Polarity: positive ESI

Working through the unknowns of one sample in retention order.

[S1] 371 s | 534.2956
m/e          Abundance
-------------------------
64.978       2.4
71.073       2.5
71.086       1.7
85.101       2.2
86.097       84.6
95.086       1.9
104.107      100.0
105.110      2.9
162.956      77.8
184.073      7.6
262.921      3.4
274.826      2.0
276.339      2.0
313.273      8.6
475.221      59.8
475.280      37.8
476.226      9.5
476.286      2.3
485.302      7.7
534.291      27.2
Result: A weak lead: LPC 16:0, C24H50NO7P, [M+K]+.
Peak assignments: 86.097 C5H12N+ | 104.107 C5H14NO+ | 162.956 C2H5KO4P+ | 313.273 C19H37O3+ | 475.221 C21H41KO7P+ loss of C3H9N | 534.291 C24H50KNO7P+ precursor

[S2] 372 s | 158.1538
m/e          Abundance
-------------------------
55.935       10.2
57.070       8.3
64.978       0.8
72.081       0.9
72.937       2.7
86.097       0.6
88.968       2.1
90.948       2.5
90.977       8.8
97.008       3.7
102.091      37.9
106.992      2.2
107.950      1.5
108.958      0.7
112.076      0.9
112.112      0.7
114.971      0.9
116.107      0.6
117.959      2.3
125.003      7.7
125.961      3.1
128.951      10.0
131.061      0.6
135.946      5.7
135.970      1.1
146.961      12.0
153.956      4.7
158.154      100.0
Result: Likely formula C9H19NO ([M+H]+, ion C9H20NO+).

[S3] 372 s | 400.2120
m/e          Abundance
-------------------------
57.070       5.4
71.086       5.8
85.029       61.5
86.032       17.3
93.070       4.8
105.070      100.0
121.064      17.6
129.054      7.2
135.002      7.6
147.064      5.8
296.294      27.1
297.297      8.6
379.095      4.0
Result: Tentative formulas, best first: C23H30NO5+, score 0.65. Top candidate: [M+H]+ of C23H29NO5. Under C23H30NO5+: fragment formulas: 147.064 C6H11O4+, 129.054 C6H9O3+, 121.064 C8H9O+, 105.070 C8H9+, 93.070 C7H9+, 85.029 C4H5O2+, 71.086 C5H11+, 57.070 C4H9+. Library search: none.
